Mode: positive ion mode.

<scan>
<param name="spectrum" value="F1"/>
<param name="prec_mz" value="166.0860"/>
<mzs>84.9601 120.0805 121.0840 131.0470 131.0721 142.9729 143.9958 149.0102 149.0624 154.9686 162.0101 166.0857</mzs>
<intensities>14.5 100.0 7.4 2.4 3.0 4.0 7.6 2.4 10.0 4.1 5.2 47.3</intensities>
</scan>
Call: [M+H]+ of C9H11NO2, probably Phenylalanine, NC(Cc1ccccc1)C(=O)O. This scan alone may not settle the call. Confidence 0.76. It comes off at 48 s.
Peak formulas, by exact mass: 120.0805 C8H10N+ phenylalanine immonium | 166.0857 precursor
Ranked candidates for C9H11NO2 [M+H]+: Phenylalanine, NC(Cc1ccccc1)C(=O)O, p=0.76 | none of these, p=0.24

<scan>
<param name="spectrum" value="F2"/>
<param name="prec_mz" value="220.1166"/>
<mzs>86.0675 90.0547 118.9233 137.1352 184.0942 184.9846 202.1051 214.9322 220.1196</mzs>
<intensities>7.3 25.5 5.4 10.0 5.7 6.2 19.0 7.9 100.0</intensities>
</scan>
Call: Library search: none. No formula scored well. Precursor loses H2O to 202.1051, 2 H2O to 184.0942. By mass alone: 90.0547 C3H8NO2+. It comes off at 69 s.

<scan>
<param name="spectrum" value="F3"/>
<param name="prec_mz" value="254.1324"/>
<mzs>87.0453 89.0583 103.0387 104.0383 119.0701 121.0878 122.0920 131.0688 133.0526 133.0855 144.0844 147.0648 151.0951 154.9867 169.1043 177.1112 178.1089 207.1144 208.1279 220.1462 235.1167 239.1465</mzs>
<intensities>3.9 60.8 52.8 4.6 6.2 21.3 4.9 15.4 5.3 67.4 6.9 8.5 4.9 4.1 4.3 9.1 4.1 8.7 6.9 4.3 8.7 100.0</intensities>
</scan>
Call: Likely magnesium adduct ion: MgC8H21N3O3Na+. Confidence 0.52. It comes off at 121 s.

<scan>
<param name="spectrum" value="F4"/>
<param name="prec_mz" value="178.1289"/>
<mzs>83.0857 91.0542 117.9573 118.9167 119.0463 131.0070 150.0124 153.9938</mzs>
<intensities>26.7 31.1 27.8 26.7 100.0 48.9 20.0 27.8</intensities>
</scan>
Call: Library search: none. No formula scored well. It comes off at 128 s.

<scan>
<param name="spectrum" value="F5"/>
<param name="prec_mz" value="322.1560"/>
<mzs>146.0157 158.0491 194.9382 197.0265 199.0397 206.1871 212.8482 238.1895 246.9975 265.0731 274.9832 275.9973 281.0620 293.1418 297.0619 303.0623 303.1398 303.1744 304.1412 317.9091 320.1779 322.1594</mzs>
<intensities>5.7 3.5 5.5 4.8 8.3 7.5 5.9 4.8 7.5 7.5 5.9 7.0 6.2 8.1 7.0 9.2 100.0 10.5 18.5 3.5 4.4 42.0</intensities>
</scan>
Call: Tentative composition C19H20N3O2+. This scan alone may not settle the call. It comes off at 128 s.

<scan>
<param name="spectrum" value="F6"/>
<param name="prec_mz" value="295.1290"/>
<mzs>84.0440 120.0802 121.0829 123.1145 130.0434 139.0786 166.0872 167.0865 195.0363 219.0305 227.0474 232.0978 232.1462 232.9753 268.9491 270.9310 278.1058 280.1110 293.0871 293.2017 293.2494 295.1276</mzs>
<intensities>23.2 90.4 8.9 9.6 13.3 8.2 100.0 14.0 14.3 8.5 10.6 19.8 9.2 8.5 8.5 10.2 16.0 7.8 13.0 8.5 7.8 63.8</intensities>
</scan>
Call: Composition C14H19N2O5+; not identified further. It comes off at 130 s.

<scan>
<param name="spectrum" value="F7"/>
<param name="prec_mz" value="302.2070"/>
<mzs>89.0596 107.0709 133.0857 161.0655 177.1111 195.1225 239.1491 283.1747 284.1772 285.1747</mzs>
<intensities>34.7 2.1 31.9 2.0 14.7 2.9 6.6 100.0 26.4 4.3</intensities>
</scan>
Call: Likely magnesium adduct ion: MgC16H31O2Na+. Confidence 0.53. It comes off at 135 s.

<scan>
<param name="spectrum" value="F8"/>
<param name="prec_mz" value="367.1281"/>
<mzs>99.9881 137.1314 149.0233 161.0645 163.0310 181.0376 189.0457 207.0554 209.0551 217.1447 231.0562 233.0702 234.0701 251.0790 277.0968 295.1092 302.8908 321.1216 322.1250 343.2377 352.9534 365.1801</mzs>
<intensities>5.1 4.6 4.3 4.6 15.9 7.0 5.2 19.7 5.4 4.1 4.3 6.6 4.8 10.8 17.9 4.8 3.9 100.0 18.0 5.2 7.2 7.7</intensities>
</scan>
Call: Tentative composition C20H19N2O5+. This scan alone may not settle the call. Confidence 0.78. It comes off at 135 s.
Peak formulas, by exact mass: 149.0233 C8H5O3+ | 207.0554 C13H7N2O+ | 209.0551 C9H9N2O4+ | 233.0702 C15H9N2O+ | 251.0790 C12H13NO5+• | 277.0968 C17H13N2O2+ | 321.1216 C19H17N2O3+

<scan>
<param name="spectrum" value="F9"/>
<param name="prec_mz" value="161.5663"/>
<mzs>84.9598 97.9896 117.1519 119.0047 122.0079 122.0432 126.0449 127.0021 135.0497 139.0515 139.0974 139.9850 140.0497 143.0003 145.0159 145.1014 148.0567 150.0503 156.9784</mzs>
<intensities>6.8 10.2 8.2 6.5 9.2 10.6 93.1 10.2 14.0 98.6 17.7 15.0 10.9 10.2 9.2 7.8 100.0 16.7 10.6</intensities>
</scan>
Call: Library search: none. No formula scored well. It comes off at 135 s.

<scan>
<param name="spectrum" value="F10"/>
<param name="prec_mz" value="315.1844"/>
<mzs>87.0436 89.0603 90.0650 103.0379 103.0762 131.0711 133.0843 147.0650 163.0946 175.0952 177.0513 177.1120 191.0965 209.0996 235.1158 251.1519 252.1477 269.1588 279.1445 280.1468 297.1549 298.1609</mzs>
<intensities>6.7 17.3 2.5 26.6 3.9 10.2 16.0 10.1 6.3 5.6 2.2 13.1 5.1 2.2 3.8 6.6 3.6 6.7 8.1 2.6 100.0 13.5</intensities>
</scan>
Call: Likely magnesium adduct ion: MgC15H31O3S+. Confidence 0.50. It comes off at 136 s.

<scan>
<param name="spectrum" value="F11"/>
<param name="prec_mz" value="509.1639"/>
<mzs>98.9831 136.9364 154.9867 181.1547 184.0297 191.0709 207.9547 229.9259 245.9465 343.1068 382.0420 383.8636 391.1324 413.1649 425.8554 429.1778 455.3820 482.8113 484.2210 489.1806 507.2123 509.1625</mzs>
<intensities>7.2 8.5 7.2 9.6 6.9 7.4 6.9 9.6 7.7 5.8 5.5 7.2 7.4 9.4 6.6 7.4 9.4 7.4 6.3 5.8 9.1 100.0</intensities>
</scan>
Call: Tentative composition C22H30NaO12+. This scan alone may not settle the call. It comes off at 142 s.

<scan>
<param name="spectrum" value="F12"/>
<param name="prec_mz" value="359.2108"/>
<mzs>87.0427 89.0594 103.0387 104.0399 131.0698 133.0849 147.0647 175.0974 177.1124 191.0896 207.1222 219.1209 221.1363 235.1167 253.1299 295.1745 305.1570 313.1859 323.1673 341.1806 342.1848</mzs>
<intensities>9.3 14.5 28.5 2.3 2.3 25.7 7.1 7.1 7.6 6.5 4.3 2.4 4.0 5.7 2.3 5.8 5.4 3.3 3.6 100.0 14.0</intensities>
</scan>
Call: Likely magnesium adduct ion: MgC17H35O4S+. Confidence 0.81. It comes off at 146 s.

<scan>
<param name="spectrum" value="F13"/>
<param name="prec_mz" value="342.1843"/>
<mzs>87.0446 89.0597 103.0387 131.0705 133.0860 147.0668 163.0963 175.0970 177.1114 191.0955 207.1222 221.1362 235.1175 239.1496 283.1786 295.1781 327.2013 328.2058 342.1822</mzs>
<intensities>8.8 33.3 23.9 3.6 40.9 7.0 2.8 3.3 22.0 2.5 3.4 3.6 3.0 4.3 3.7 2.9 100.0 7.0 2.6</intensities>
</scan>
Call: Likely magnesium adduct ion: MgC18H28N3S+. Confidence 0.64. It comes off at 146 s.

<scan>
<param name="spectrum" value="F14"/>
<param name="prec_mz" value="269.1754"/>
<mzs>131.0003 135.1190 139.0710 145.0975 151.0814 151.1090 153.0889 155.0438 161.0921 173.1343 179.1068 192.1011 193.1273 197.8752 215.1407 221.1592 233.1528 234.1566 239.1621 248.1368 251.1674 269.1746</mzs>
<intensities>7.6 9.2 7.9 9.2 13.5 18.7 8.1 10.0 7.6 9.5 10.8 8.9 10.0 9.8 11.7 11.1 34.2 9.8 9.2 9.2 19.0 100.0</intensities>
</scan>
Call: Tentative composition C15H25O4+. It comes off at 151 s.

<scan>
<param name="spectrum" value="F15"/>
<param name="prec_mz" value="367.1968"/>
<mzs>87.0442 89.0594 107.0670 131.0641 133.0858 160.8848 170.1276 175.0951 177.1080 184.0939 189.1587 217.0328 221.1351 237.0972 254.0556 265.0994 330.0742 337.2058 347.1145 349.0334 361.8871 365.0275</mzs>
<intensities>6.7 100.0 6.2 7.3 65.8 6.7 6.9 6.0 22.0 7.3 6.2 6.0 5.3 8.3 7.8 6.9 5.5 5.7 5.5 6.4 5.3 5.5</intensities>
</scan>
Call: Tentative composition C16H31O9+. Confidence 0.68. It comes off at 153 s.
Peak formulas, by exact mass: 87.0442 C4H7O2+ | 89.0594 C4H9O2+ | 133.0858 C6H13O3+ | 175.0951 C8H15O4+ | 237.0972 C9H17O7+

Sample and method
Source: Homo sapiens
Acquired on: maXis
Study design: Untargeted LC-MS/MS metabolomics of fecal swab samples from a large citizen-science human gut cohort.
Clinical group: unhealthy (not otherwise specified)
Extract: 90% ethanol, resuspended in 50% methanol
Material: feces
Project: AmericanGut3K dataset
Keywords: Fecal
